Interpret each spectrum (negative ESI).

Spectrum(id="S1", precursor_mz=305.0883, charge_state="1-", peaks=[(59.0134,232,"C2H3O2-"),(71.0136,437,"C3H3O2-"),(72.9928,180,"C2HO3-"),(73.0292,241,"C3H5O2-"),(75.0085,419,"C2H3O3-"),(85.0294,363,"C4H5O2-"),(87.0086,327,"C3H3O3-"),(99.0450,351,"C5H7O2-"),(107.0613,410),(125.0244,333,"C6H5O3- (C6H12O6 lost)"),(129.0193,240,"C5H5O4- (C7H12O5 lost)"),(139.0399,1000,"C7H7O3- (C5H10O6 lost)"),(167.0347,517,"C8H7O4- (C4H10O5 lost)"),(305.0873,197,"precursor")])
Result: Best ion formula, uncertain: C12H17O9-. Another ion of the same compound would help confirm this. Retention 853 s. Collision energy 77.

Spectrum(id="S2", precursor_mz=299.1361, charge_state="1-", peaks=[(73.0293,375,"C3H5O2-"),(79.9571,247),(80.9651,296),(81.0456,285,"C4H5N2-"),(93.0456,271,"C5H5N2-"),(96.9600,573),(98.0358,699,"C3H4N3O-"),(110.0359,580,"C4H4N3O- (C8H15NO4 lost)"),(114.0560,236,"C5H8NO2- (C7H11N3O3 lost)"),(124.0514,418,"C5H6N3O- (C7H13NO4 lost)"),(131.0824,315,"C5H11N2O2- (C7H8N2O3 lost)"),(154.0621,1000,"C6H8N3O2- (C6H11NO3 lost)"),(184.0732,469,"C7H10N3O3- (C5H9NO2 lost)"),(241.1302,352,"C10H17N4O3- (C2H2O2 lost)")])
Result: Best ion formula, uncertain: C12H19N4O5-. Another ion of the same compound would help confirm this. Retention 856 s. Collision energy 77.

Spectrum(id="S3", precursor_mz=250.0934, charge_state="1-", peaks=[(59.0135,120,"C2H3O2- (C7H13NO5 lost)"),(71.0135,172,"C3H3O2- (C6H13NO5 lost)"),(72.9929,80,"C2HO3- (C7H15NO4 lost)"),(73.0293,168,"C3H5O2- (C6H11NO5 lost)"),(79.9572,192),(80.9650,506),(85.0293,174,"C4H5O2- (C5H11NO5 lost)"),(87.0087,105,"C3H3O3- (C6H13NO4 lost)"),(88.0403,1000,"C3H6NO2- (C6H10O5 lost)"),(89.0243,131,"C3H5O3- (C6H11NO4 lost)"),(101.0243,135,"C4H5O3- (C5H11NO4 lost)"),(118.0410,86),(120.9964,131),(122.0610,275,"C7H8NO- (C2H8O6 lost)")])
Result: C9H16NO7-; most likely C9H17NO7 as [M-H]-. No structure assigned. Retention 856 s. Collision energy 77.

Spectrum(id="S4", precursor_mz=387.0611, charge_state="1-", peaks=[(59.0134,167,"C2H3O2-"),(61.9880,56),(71.0136,195,"C3H3O2-"),(79.9571,161),(80.9650,1000,"HO3S-"),(85.0293,173,"C4H5O2-"),(87.0086,87,"C3H3O3-"),(89.0243,149,"C3H5O3-"),(101.0243,111,"C4H5O3-"),(110.0722,61),(113.0243,103,"C5H5O3-"),(128.0350,85),(154.0618,100),(387.0595,59,"precursor")])
Result: C12H19O12S-; most likely C12H20O12S as [M-H]-. No structure assigned. Retention 857 s. Collision energy 77.

Spectrum(id="S5", precursor_mz=323.0995, charge_state="1-", peaks=[(59.0134,404,"C2H3O2-"),(71.0136,745,"C3H3O2-"),(72.9927,169,"C2HO3-"),(73.0291,170,"C3H5O2-"),(78.9589,203),(79.9572,475),(80.9650,1000),(85.0294,427,"C4H5O2-"),(87.0085,263,"C3H3O3-"),(89.0242,327,"C3H5O3-"),(101.0241,329,"C4H5O3-"),(113.0243,360,"C5H5O3-"),(124.0403,228),(125.0240,147,"C6H5O3- (C6H14O7 lost)")])
Result: Best ion formula, uncertain: C12H19O10-. Retention 857 s. Collision energy 77.

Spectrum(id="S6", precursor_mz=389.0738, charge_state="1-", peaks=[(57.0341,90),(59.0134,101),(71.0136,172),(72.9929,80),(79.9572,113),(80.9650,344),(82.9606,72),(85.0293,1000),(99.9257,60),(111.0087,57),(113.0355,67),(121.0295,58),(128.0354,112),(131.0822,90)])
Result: Low-mass fragments fit 131.0822 C5H11N2O2-, 128.0354 C5H6NO3-, 113.0355 C4H5N2O2-, 111.0087 C5H3O3-, 85.0293 C4H5O2-, 72.9929 C2HO3-, 71.0136 C3H3O2-, 59.0134 C2H3O2-, 57.0341 C3H5O-. Retention 857 s. Collision energy 77.

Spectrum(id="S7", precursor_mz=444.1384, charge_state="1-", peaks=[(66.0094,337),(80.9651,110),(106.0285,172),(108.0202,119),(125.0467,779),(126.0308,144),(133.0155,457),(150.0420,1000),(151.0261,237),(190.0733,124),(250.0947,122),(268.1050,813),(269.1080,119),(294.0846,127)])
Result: Neutral losses: C6H8O6 to 268.1050. Low-mass fragments fit 108.0202 C4H2N3O-. Retention 858 s. Collision energy 77.

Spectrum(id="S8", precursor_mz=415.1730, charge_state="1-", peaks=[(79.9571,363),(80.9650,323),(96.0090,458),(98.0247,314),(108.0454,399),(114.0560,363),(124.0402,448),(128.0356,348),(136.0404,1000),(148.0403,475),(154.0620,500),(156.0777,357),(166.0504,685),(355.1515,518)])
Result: Neutral losses: C2H4O2 to 355.1515. Low-mass fragments fit 156.0777 C6H10N3O2-, 154.0620 C6H8N3O2-, 128.0356 C5H6NO3-, 124.0402 C6H6NO2-, 114.0560 C5H8NO2-, 108.0454 C6H6NO-, 98.0247 C4H4NO2-, 96.0090 C4H2NO2-. Candidate ion formulas, none certain: C19H23N6O5- (score 0.43, explains 91%); C19H31N2O4S2- (score 0.33, explains 90%). Retention 858 s. Collision energy 77.

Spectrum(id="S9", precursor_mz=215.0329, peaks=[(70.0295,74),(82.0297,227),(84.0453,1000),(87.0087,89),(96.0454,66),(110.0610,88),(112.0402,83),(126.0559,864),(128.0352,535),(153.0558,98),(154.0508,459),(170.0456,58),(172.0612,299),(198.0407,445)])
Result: Low-mass fragments fit 128.0352 C5H6NO3-, 126.0559 C6H8NO2-, 112.0402 C5H6NO2-, 110.0610 C6H8NO-, 96.0454 C5H6NO-, 87.0087 C3H3O3-, 84.0453 C4H6NO-, 82.0297 C4H4NO-, 70.0295 C3H4NO-. Retention 860 s. Collision energy 77.

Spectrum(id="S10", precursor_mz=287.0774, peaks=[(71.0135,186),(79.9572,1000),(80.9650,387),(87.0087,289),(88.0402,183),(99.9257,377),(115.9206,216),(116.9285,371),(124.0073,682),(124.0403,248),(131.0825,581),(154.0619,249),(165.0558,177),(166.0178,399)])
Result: Low-mass fragments fit 154.0619 C6H8N3O2-, 131.0825 C5H11N2O2-, 124.0403 C6H6NO2-, 88.0402 C3H6NO2-, 87.0087 C3H3O3-, 71.0135 C3H3O2-. Retention 864 s. Collision energy 77.

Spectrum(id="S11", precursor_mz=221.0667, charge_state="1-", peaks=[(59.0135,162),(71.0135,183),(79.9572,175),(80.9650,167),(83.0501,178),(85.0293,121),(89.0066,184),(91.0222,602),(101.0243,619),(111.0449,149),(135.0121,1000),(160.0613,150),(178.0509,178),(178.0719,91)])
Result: C8H13O7-; most likely C8H14O7 as [M-H]-. No structure assigned. Much of the strong signal is not assigned to this ion. Retention 864 s. Collision energy 77.

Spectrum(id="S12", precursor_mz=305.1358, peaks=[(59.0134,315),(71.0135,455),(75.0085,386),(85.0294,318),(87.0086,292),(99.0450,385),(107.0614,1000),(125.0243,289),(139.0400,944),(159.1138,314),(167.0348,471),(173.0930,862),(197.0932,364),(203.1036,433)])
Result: Neutral losses: C5H8O4 to 173.0930. Low-mass fragments fit 173.0930 C7H13N2O3-, 159.1138 C7H15N2O2-, 139.0400 C7H7O3-, 125.0243 C6H5O3-, 107.0614 C6H7N2-, 99.0450 C5H7O2-, 87.0086 C3H3O3-, 85.0294 C4H5O2-, 75.0085 C2H3O3-, 71.0135 C3H3O2-, 59.0134 C2H3O2-. The spectrum may be mixed. Retention 864 s. Collision energy 77.

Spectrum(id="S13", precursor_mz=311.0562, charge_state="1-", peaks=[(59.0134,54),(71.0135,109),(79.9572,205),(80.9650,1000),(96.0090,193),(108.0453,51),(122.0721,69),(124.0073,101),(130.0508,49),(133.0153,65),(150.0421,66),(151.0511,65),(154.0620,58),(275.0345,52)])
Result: Low-mass fragments fit 154.0620 C6H8N3O2-, 122.0721 C6H8N3-, 108.0453 C6H6NO-, 96.0090 C4H2NO2-, 71.0135 C3H3O2-, 59.0134 C2H3O2-. Candidate ion formulas, none certain: C10H11N6O4S- (score 0.41, explains 100%). The spectrum may be mixed. Retention 865 s. Collision energy 77.

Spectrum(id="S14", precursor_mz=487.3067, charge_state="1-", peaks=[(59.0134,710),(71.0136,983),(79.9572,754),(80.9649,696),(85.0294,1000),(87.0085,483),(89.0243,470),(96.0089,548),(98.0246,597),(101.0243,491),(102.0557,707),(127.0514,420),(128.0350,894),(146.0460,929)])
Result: Low-mass fragments fit 146.0460 C5H8NO4-, 128.0350 C5H6NO3-, 127.0514 C5H7N2O2-, 102.0557 C4H8NO2-, 101.0243 C4H5O3-, 98.0246 C4H4NO2-, 96.0089 C4H2NO2-, 89.0243 C3H5O3-, 87.0085 C3H3O3-, 85.0294 C4H5O2-, 71.0136 C3H3O2-, 59.0134 C2H3O2-. Retention 865 s. Collision energy 77.

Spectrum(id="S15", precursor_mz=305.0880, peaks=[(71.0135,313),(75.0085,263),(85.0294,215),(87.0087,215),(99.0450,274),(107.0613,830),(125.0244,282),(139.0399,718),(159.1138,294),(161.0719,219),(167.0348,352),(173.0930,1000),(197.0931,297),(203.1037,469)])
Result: Best ion formula, uncertain: C12H17O9-. Another ion of the same compound would help confirm this. Much of the strong signal is not assigned to this ion. The spectrum may be mixed. Retention 867 s. Collision energy 77.

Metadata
Study organism: Mus musculus
Acquired on: Thermo Q Exactive Orbitrap
Sample metadata: material: Feces; chromatography: HILIC; Merck SeQuant ZIC-pHILIC (150 x 2.1mm,5um)
Dataset: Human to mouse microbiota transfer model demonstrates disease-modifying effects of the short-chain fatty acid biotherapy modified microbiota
